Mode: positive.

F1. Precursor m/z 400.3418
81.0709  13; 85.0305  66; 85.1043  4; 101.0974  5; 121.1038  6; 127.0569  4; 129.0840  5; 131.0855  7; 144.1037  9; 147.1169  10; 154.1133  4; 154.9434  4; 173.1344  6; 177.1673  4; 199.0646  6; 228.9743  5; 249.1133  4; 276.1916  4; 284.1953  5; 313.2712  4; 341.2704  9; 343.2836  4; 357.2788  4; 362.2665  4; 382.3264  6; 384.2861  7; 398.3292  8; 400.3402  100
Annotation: Ion formula C23H46NO4+; adduct and structure open. tR 479 s.

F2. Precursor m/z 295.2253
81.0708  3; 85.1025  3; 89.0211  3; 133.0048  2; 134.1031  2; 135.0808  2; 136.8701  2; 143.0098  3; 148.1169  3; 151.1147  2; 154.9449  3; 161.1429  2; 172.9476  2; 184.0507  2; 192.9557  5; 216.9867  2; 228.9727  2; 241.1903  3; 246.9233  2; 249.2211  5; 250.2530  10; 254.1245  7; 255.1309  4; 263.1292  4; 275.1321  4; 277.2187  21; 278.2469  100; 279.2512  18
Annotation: Tentative composition C18H31O3+. A better scan would help confirm this. Much of the strong signal is not assigned to this ion. tR 480 s.

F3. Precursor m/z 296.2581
93.0714  3; 95.0856  4; 98.0638  3; 110.0605  6 <C6H8NO+>; 118.9208  2; 135.1167  3; 136.9330  6; 147.1191  4; 151.1134  3; 152.0098  6; 154.9451  2; 161.0192  2; 172.9501  4; 210.9698  4; 228.9769  3; 236.2363  4; 246.9904  4; 250.2092  3; 250.2525  16 <C17H32N+>; 254.1237  6; 261.2167  2; 263.1270  11; 277.2149  17; 278.2479  100 <C18H32NO+>; 279.2503  28; 280.2489  3; 281.1391  2; 296.2587  49 <C18H34NO2+ (precursor)>
Annotation: Tentative composition C18H34NO2+. tR 481 s.

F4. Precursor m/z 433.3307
90.0544  3; 109.1031  4; 135.1188  4; 136.1233  4; 147.1151  9; 161.1307  15; 162.0734  3; 173.1333  7 <C13H17+>; 178.0932  3; 189.1308  3; 197.0827  4; 203.1049  4; 213.0035  3; 213.1613  3; 255.2096  41 <C19H27+>; 256.2078  5; 273.2211  75 <C19H29O+>; 274.2239  13; 283.2403  6; 357.2701  5; 401.2266  3; 415.2736  6; 415.3206  37 <C27H43O3+>; 416.3241  15; 419.2455  7; 431.2686  9; 431.3061  5; 433.3325  100 <C27H45O4+ (precursor)>
Annotation: Ion C27H45O4+, likely [M+H]+ of C27H44O4; structure open. A better scan would help confirm this. tR 481 s.
Candidates for C27H44O4 [M+H]+, with the chance of each: CC1COC(C2(O)OC3CC4C5CCC6CC(O)CCC6(C)C5CCC4(C)C3C2C)C1, p=0.13; CC1COC2(OC3CC4C5CCC6CC(O)CCC6(C)C5CCC4(C)C3C2C)C1CO, p=0.09; CC1COC2(OC3CC4C5CCC6CC(O)CCC6(C)C5CCC4(C)C3C2C)C(O)C1, p=0.05; none of these, p=0.73

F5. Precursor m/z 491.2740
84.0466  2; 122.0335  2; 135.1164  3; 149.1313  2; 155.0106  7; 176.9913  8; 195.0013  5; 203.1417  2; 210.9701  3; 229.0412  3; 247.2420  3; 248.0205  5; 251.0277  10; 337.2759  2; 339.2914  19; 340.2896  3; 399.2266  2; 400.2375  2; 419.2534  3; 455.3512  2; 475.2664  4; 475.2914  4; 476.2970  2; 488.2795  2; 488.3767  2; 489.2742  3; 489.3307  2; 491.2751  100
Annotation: Tentative composition C22H45NaO8P+. A better scan would help confirm this. tR 481 s.

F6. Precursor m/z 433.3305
85.0683  5; 90.0557  5; 133.0984  9; 136.9312  4; 147.1149  8; 151.1122  4 <C10H15O+>; 161.1300  5; 163.1139  4; 173.1311  9; 201.1615  7; 211.1405  5; 255.2097  32 <C19H27+>; 256.2096  8; 273.2204  73 <C19H29O+>; 274.2212  13; 357.2764  4; 397.3031  5; 401.2415  4; 415.2760  6; 415.3211  31 <C27H43O3+>; 416.3359  4; 418.2236  4; 419.2336  6; 419.3162  12 <C26H43O4+>; 431.2825  4; 431.3156  5; 431.3658  7; 433.3303  100 <C27H45O4+ (precursor)>
Annotation: Ion C27H45O4+, likely [M+H]+ of C27H44O4; structure open. tR 482 s.
Candidates for C27H44O4 [M+H]+, with the chance of each: CC1COC(C2(O)OC3CC4C5CCC6CC(O)CCC6(C)C5CCC4(C)C3C2C)C1, p=0.14; CC1COC2(OC3CC4C5CCC6CC(O)CCC6(C)C5CCC4(C)C3C2C)C1CO, p=0.10; CC1COC2(OC3CC4C5CCC6CC(O)CCC6(C)C5CCC4(C)C3C2C)C(O)C1, p=0.06; none of these, p=0.70

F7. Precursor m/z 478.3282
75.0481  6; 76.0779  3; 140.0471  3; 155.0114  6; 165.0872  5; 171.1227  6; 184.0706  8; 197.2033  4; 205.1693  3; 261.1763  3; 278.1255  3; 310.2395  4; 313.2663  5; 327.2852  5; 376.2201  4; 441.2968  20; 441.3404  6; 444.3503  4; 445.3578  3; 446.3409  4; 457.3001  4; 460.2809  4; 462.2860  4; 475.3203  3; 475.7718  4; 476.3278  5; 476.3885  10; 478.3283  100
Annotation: Tentative composition C24H49NO6P+. tR 482 s.

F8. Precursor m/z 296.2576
81.0718  4; 95.0857  4 <C7H11+>; 99.0807  3; 118.9199  4; 125.0959  3; 136.9317  4; 151.1124  5 <C10H15O+>; 154.9404  4; 167.1460  4; 172.9549  5; 226.2516  2; 228.9769  8; 241.2082  4; 244.0442  3; 246.9912  6; 250.2231  3; 250.2519  6 <C17H32N+>; 254.1198  7; 256.8370  3; 263.1259  18; 263.1548  3; 269.9224  3; 272.1319  5; 277.2139  11; 278.2476  100 <C18H32NO+>; 279.2354  16; 280.2447  5; 296.2549  29 <C18H34NO2+ (precursor)>
Annotation: Tentative composition C18H34NO2+. tR 483 s.

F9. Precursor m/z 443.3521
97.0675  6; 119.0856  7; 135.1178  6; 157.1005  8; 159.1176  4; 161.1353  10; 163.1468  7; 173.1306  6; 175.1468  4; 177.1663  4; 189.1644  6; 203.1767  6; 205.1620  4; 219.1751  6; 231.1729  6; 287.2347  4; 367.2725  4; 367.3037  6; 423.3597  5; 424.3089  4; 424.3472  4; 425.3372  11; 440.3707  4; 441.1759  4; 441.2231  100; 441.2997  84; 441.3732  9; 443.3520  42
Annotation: Tentative composition C29H47O3+. A better scan would help confirm this. Much of the strong signal is not assigned to this ion. tR 483 s.

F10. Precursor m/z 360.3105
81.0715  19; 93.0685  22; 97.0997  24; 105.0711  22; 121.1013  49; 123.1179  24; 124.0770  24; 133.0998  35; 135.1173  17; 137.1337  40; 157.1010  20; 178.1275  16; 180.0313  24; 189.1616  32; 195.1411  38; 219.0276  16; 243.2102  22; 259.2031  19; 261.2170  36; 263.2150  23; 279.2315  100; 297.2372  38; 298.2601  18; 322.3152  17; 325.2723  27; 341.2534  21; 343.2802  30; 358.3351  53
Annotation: Tentative composition C20H42NO4+. tR 484 s.

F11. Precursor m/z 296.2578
95.0878  3; 99.0801  4; 118.9265  3; 136.9295  3; 149.0976  4; 151.1124  4; 152.0107  3; 152.1527  3; 154.9437  4; 161.0174  5; 172.9563  3; 175.1500  3; 190.9592  5; 210.9659  3; 228.9756  4; 246.9905  8; 250.2488  7; 254.1241  20; 263.1286  14; 264.1357  4; 272.1326  13; 275.2623  4; 277.2151  25; 278.2477  100 <C18H32NO+>; 279.2377  28; 280.2349  5; 280.2532  4; 296.2580  52 <C18H34NO2+ (precursor)>
Annotation: Ion C18H34NO2+, likely [M+H]+ of C18H33NO2; structure open. tR 484 s.

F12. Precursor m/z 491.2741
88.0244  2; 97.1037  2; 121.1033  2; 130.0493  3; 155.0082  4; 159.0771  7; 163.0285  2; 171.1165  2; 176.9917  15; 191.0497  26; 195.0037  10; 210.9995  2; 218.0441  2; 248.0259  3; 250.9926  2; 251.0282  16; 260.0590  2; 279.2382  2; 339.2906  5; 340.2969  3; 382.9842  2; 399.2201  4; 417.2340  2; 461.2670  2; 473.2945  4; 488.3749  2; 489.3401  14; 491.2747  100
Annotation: Tentative composition C22H45NaO8P+. A better scan would help confirm this. tR 484 s.

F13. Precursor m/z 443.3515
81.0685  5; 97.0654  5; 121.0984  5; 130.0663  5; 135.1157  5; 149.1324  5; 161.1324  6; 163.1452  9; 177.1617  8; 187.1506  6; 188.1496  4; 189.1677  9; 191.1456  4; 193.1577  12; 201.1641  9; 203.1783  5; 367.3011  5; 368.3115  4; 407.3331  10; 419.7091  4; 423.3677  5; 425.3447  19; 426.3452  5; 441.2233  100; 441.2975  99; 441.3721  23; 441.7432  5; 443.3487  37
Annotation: Ion formula C29H47O3+; adduct and structure open. A better scan would help confirm this. Much of the strong signal is not assigned to this ion. tR 484 s.

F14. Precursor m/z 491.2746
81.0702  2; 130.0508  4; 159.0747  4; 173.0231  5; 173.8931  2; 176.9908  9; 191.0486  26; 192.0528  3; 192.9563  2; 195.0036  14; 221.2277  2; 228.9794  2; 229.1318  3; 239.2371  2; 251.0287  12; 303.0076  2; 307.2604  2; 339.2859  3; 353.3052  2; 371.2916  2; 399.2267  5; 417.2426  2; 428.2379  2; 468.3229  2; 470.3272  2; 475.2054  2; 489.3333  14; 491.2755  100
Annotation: Tentative composition C22H45NaO8P+. A better scan would help confirm this. tR 485 s.

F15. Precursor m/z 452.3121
95.0861  4 <C7H11+>; 107.0864  3 <C8H11+>; 109.1040  3; 119.0833  3; 120.0118  2; 132.1035  3; 137.1256  3; 138.0220  6; 145.0658  4; 149.1302  4; 155.0123  4; 161.1352  3; 162.0208  9; 180.0306  12; 189.1627  4; 280.2989  50 <C19H38N+>; 281.2996  6; 298.3100  11 <C19H40NO+>; 379.2206  3; 407.3267  2; 409.2795  4; 434.3047  6 <C22H45NO5P+>; 435.3108  3; 437.3488  3; 450.3198  5; 450.3710  3; 450.4187  3; 452.3130  100 <C22H47NO6P+ (precursor)>
Annotation: Tentative composition C22H47NO6P+. A better scan would help confirm this. tR 486 s.

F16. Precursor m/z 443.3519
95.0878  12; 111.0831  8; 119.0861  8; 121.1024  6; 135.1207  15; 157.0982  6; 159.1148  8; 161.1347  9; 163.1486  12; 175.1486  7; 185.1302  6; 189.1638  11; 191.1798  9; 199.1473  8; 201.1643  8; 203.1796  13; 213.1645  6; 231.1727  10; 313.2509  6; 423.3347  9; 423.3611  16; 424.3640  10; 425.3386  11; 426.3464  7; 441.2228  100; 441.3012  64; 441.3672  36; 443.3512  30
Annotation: Ion C29H47O3+, likely [M+H]+ of C29H46O3; structure open. Much of the strong signal is not assigned to this ion. tR 486 s.

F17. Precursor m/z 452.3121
95.0846  2 <C7H11+>; 115.0385  3 <C5H7O3+>; 134.0272  2; 135.1172  4 <C10H15+>; 139.1081  3; 155.0102  2 <C3H8O5P+>; 161.0954  2 <C11H13O+>; 162.0215  5; 163.1475  3 <C12H19+>; 174.1425  3; 180.0324  14; 185.1062  2; 186.1183  2; 189.1643  3 <C14H21+>; 280.2621  3 <C18H34NO+>; 280.2993  43 <C19H38N+>; 281.3028  10; 282.3048  2; 298.3174  8; 378.2822  2; 409.2695  6 <C20H42O6P+>; 410.2961  2; 434.2979  5; 436.3468  3; 437.3380  3; 438.3521  2; 449.2898  3; 452.3122  100 <C22H47NO6P+ (precursor)>
Annotation: Probably LPE O-17:1, C22H46NO6P, as [M+H]+. A better scan would help confirm this. tR 486 s.

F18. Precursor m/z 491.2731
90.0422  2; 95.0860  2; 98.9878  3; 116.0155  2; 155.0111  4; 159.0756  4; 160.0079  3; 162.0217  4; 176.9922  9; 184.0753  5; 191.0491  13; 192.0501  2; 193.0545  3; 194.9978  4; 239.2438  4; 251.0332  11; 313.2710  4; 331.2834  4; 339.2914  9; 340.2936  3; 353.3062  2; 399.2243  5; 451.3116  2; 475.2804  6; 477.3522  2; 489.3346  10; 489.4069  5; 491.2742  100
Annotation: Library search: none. Formula: undetermined. Low-mass fragments fit 159.0756 C6H11N2O3+, 95.0860 C7H11+. tR 486 s.

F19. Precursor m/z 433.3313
85.0618  3; 133.0999  3; 145.1038  3; 147.1160  7 <C11H15+>; 149.0913  3; 151.1133  3; 159.1154  3; 161.1310  3; 171.1149  4; 173.1334  5 <C13H17+>; 185.1296  3; 197.0820  4; 199.1501  4; 255.2101  49 <C19H27+>; 256.2104  5; 273.2203  73 <C19H29O+>; 274.2253  12; 309.2536  4; 357.2698  5; 395.3281  3; 397.3080  3; 415.3229  34; 416.2521  3; 416.3260  5; 419.3229  5; 431.3224  5; 431.3686  9; 433.3303  100 <C27H45O4+ (precursor)>
Annotation: Ion formula C27H45O4+; adduct and structure open. A better scan would help confirm this. tR 487 s.
Candidates for C27H44O4 [M+H]+, with the chance of each: CC1COC(C2(O)OC3CC4C5CCC6CC(O)CCC6(C)C5CCC4(C)C3C2C)C1, p=0.11; CC1COC2(OC3CC4C5CCC6CC(O)CCC6(C)C5CCC4(C)C3C2C)C(O)C1, p=0.06; CC1COC2(OC3CC4C5CCC6CC(O)CCC6(C)C5CCC4(C)C3C2C)C1CO, p=0.05; Barbourgenin, CC1C2C(CC3C4CCC5CC(O)CCC5(C)C4CCC32C)OC12CCC(CO)CO2, p=0.03; none of these, p=0.75

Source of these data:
Organism or sample type: Mus musculus
Mass spectrometer: maXis
Study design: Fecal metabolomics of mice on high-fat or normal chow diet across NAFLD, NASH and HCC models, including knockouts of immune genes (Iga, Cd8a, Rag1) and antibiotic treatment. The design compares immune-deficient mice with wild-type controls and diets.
Run details: treatment: normal chow diet; time: 2-3 months; material: feces; extract: ethanol-water (9:1); method: reverse phase C18, ESI positive, maXis Impact HD; antibiotics: none; strain: FVB
Title: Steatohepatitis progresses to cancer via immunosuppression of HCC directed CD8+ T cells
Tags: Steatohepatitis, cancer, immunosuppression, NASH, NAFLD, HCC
